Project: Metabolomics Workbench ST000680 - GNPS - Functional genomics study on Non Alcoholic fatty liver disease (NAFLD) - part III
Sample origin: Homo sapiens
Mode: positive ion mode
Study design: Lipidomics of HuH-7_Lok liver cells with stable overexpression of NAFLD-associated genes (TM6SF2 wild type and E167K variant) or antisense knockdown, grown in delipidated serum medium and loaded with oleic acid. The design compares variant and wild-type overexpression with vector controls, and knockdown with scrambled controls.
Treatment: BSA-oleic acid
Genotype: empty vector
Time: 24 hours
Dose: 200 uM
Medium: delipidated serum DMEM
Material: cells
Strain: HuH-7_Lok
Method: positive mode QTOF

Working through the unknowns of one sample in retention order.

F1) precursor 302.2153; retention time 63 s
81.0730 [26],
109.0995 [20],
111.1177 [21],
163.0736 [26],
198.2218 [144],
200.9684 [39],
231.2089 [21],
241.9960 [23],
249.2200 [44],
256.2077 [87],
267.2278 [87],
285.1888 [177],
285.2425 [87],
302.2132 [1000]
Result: Precursor loses NH3 to 285.1888. Low-mass fragments fit 111.1177 C8H15+. No confident formula. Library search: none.

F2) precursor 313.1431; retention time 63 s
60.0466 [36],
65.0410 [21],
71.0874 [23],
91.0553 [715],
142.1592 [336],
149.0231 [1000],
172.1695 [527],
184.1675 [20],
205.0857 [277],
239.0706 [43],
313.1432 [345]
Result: The ion is C19H21O4+. This ion alone may not settle the call.

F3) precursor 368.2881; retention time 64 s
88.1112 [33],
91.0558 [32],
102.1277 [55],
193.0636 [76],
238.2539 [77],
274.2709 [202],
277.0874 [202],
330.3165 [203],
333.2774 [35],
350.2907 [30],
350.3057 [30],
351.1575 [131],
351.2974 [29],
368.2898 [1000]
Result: Low-mass fragments fit 102.1277 C6H16N+, 88.1112 C5H14N+. No confident formula. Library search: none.

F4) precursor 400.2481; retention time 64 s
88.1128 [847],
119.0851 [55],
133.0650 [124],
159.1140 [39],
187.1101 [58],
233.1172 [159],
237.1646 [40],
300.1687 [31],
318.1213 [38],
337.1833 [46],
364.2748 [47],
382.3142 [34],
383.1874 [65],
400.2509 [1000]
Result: Low-mass fragments fit 119.0851 C9H11+, 88.1128 C5H14N+. No confident formula. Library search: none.

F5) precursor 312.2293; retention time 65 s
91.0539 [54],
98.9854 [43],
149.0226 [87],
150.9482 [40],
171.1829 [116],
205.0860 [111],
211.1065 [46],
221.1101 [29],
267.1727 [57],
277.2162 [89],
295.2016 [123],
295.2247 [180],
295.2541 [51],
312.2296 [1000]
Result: Precursor loses C2H7N to 267.1727. Low-mass fragments fit 91.0539 C7H7+. Often a marker: 91.0539 (benzyl or tropylium); isomers are possible. No confident formula. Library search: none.

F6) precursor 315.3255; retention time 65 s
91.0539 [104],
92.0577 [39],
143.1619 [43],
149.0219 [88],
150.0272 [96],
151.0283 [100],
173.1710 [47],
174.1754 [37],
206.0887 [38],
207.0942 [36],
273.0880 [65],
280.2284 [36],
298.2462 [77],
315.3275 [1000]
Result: Low-mass fragments fit 91.0539 C7H7+. Often a marker: 91.0539 (benzyl or tropylium); isomers are possible. No confident formula. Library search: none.

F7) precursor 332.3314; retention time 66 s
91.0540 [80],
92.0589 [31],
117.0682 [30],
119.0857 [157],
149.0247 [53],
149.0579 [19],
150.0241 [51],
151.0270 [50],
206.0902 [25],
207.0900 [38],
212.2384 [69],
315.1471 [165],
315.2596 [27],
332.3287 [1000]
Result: The ion is C23H42N+.

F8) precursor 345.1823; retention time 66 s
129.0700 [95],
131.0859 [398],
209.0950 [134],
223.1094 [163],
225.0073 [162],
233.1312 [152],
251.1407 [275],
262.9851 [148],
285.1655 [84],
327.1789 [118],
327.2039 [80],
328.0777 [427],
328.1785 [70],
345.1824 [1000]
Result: Low-mass fragments fit 131.0859 C10H11+, 129.0700 C10H9+. No confident formula. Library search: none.

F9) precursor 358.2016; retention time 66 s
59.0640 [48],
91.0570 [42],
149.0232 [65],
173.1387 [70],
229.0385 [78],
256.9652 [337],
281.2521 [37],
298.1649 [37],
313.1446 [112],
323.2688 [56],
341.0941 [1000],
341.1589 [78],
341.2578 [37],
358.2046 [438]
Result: Precursor loses C2H7N to 313.1446. Low-mass fragments fit 173.1387 C7H17N4O+. No confident formula. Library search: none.

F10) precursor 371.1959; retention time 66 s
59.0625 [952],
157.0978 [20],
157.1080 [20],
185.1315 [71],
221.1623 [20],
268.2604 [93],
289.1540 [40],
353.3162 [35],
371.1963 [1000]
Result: The ion is C21H27N2O4+. This ion alone may not settle the call.

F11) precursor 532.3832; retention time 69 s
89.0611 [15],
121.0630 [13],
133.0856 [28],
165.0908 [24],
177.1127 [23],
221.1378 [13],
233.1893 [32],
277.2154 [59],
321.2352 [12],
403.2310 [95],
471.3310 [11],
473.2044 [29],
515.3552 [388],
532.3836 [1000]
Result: [M+NH4]+ of C28H50O8, probably CC(C)(C)CC(C)(C)c1ccc(OCCOCCOCCOCCOCCOCCOCCO)cc1. Class: Benzene and substituted derivatives.
Peak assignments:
- m/z 165.0908 C10H13O2+
- m/z 233.1893 C16H25O+ from *CCOc1ccc(C(C)(C)CC(C)(C)C)cc1
- m/z 277.2154 C18H29O2+ from *CCOCCOc1ccc(C(C)(C)CC(C)(C)C)cc1
- m/z 403.2310 C20H35O8+ from *c1ccc(OCCOCCOCCOCCOCCOCCOCCO)cc1
- m/z 515.3552 C28H51O8+
- m/z 532.3836 C28H54NO8+ precursor
Chance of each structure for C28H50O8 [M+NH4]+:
- CC(C)(C)CC(C)(C)c1ccc(OCCOCCOCCOCCOCCOCCOCCO)cc1: 0.73
- CCCCCC(C)(C)c1ccc(OCCOCCOCCOCCOCCOCCOCCO)cc1: 0.03
- not listed: 0.24

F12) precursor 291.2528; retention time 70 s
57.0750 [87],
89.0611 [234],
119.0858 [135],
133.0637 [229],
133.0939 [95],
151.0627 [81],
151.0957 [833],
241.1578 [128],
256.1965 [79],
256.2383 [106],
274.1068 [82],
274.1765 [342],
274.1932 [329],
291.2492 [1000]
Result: No confident formula. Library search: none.

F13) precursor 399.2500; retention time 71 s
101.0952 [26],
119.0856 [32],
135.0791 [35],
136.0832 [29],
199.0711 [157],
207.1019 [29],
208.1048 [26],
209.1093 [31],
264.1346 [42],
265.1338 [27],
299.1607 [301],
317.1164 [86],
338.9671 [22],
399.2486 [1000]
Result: [M+H]+ of C18H39O7P, probably Tri(butoxyethyl)phosphate, CCCCOCCOP(=O)(OCCOCCCC)OCCOCCCC. Class: Organic phosphoric acids and derivatives.
Peak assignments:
- m/z 101.0952 C6H13O+ from *CCOCCCC
- m/z 119.0856 C9H11+
- m/z 207.1019 C12H15O3+
- m/z 299.1607 C12H28O6P+ from *OP(=O)(OCCOCCCC)OCCOCCCC
- m/z 399.2486 C18H40O7P+ precursor
Chance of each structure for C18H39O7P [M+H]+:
- Tri(butoxyethyl)phosphate, CCCCOCCOP(=O)(OCCOCCCC)OCCOCCCC: 0.81
- not listed: 0.19

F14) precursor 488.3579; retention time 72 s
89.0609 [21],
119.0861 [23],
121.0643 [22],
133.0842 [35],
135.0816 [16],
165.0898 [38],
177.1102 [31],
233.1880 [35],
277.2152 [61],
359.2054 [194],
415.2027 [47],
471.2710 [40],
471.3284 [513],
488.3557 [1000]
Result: [M+NH4]+ of C26H46O7, probably CC(C)(C)CC(C)(C)c1ccc(OCCOCCOCCOCCOCCOCCO)cc1. This scan alone may not settle the call.
Peak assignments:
- m/z 119.0861 C9H11+
- m/z 121.0643 C8H9O+
- m/z 165.0898 C10H13O2+
- m/z 359.2054 C18H31O7+ from *c1ccc(OCCOCCOCCOCCOCCOCCO)cc1
- m/z 471.3284 C26H47O7+
- m/z 488.3557 C26H50NO7+ precursor
Chance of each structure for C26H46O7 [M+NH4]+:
- CC(C)(C)CC(C)(C)c1ccc(OCCOCCOCCOCCOCCOCCO)cc1: 0.71
- not listed: 0.29

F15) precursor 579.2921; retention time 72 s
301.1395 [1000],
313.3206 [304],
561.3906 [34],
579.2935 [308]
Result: Best ion formula, uncertain: C32H44NaO8+.
Peak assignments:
- m/z 301.1395 C16H22NaO4+
- m/z 579.2935 C32H44NaO8+ precursor

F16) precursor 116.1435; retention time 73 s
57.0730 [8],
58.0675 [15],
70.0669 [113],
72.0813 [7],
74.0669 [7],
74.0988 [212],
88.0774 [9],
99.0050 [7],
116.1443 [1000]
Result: The ion is C7H18N+. This scan alone may not settle the call.

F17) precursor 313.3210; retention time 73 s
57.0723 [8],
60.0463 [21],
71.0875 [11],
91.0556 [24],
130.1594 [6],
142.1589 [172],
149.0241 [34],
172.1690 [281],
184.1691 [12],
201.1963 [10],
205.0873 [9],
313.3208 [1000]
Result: Likely formula C19H40N2O ([M+H]+, ion C19H41N2O+). Class: Carboxylic acids and derivatives.
Peak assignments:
- m/z 142.1589 C9H20N+
- m/z 172.1690 C10H22NO+
- m/z 184.1691 C11H22NO+
- m/z 313.3208 C19H41N2O+ precursor

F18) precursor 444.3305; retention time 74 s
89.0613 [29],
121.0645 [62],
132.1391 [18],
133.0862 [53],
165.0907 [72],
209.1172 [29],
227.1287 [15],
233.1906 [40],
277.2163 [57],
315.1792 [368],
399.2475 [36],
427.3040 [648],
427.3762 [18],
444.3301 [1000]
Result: [M+NH4]+ of C24H42O6, probably CC(C)(C)CC(C)(C)c1ccc(OCCOCCOCCOCCOCCO)cc1. Class: Benzene and substituted derivatives.
Peak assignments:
- m/z 121.0645 C8H9O+
- m/z 165.0907 C10H13O2+
- m/z 209.1172 C12H17O3+
- m/z 233.1906 C16H25O+ from *CCOc1ccc(C(C)(C)CC(C)(C)C)cc1
- m/z 315.1792 C16H27O6+ from *c1ccc(OCCOCCOCCOCCOCCO)cc1
- m/z 427.3040 C24H43O6+
- m/z 444.3301 C24H46NO6+ precursor
Chance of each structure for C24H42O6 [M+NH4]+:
- CC(C)(C)CC(C)(C)c1ccc(OCCOCCOCCOCCOCCO)cc1: 0.73
- CCCCCC(C)(C)c1ccc(OCCOCCOCCOCCOCCO)cc1: 0.05
- not listed: 0.22

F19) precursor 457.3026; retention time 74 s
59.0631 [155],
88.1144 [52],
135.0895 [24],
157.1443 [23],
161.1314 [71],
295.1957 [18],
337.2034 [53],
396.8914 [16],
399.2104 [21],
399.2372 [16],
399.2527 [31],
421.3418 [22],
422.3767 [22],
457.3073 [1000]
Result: Low-mass fragments fit 157.1443 C7H17N4+. No confident formula. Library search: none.

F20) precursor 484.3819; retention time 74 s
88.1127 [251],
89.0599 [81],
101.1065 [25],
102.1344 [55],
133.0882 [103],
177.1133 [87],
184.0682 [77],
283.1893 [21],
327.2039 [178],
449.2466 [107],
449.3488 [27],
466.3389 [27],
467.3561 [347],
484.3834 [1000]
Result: The ion is C24H54NO8+. Class: Organooxygen compounds. This scan alone may not settle the call.
Peak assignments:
- m/z 89.0599 C4H9O2+
- m/z 449.3488 C24H49O7+
- m/z 467.3561 C24H51O8+
- m/z 484.3834 C24H54NO8+ precursor

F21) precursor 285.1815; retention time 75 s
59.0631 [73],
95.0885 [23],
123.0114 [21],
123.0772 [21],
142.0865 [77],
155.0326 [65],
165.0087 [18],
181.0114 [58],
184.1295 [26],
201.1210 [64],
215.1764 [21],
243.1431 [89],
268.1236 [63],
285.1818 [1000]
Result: Low-mass fragments fit 142.0865 C7H12NO2+. No confident formula. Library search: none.

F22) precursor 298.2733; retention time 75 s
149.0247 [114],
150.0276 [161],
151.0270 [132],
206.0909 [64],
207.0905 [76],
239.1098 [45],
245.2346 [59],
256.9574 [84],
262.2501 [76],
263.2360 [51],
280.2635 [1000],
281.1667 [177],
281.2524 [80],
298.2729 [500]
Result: Precursor loses H2O to 280.2635. Formula candidates: C18H36NO2+, score 0.46. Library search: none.

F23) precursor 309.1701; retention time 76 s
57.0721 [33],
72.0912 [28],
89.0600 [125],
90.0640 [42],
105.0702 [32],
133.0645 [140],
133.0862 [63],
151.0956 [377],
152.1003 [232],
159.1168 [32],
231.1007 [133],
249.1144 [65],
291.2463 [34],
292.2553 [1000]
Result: Low-mass fragments fit 133.0862 C6H13O3+, 89.0600 C4H9O2+. No confident formula. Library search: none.

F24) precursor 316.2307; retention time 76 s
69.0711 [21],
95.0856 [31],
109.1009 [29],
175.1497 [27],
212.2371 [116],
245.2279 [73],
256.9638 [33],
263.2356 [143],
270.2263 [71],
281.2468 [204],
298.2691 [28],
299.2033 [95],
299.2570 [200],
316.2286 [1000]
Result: Best ion formula, uncertain: C17H34NO2S+.

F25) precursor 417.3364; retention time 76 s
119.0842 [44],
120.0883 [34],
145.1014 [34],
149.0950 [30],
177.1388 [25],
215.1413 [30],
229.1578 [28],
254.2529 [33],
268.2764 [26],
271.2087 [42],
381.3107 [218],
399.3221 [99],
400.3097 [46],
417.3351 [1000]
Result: Best ion formula, uncertain: C27H45O3+.

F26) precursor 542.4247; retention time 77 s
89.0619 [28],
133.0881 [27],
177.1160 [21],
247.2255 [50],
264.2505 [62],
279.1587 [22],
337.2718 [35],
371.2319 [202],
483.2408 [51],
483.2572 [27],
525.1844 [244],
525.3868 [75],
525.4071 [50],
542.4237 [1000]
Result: The ion is C27H60NO9+. This scan alone may not settle the call.

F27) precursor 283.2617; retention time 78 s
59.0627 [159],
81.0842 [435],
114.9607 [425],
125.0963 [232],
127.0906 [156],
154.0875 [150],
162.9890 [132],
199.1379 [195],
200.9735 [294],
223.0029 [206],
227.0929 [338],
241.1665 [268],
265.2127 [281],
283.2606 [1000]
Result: Low-mass fragments fit 125.0963 C8H13O+. No confident formula. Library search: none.

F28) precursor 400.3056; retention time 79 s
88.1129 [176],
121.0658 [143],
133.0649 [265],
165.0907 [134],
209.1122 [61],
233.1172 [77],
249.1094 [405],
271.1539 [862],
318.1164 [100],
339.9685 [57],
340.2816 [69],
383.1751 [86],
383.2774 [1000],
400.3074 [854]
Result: Tentatively Triton X-45(n=4), CC(C)(C)CC(C)(C)c1ccc(OCCOCCOCCOCCO)cc1 (C22H38O5, [M+NH4]+). Class: Benzene and substituted derivatives.
Peak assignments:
- m/z 133.0649 C9H9O+
- m/z 165.0907 C10H13O2+
- m/z 271.1539 C14H23O5+
- m/z 383.2774 C22H39O5+
- m/z 400.3074 C22H42NO5+ precursor
Chance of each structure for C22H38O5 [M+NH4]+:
- Triton X-45(n=4), CC(C)(C)CC(C)(C)c1ccc(OCCOCCOCCOCCO)cc1: 0.55
- CCCCCC(C)(C)c1ccc(OCCOCCOCCOCCO)cc1: 0.03
- not listed: 0.42

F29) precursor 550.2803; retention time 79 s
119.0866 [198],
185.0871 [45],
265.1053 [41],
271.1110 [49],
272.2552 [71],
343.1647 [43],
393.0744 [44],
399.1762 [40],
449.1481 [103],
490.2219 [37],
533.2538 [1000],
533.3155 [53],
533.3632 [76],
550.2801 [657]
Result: Precursor loses NH3 to 533.2538. No confident formula. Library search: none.
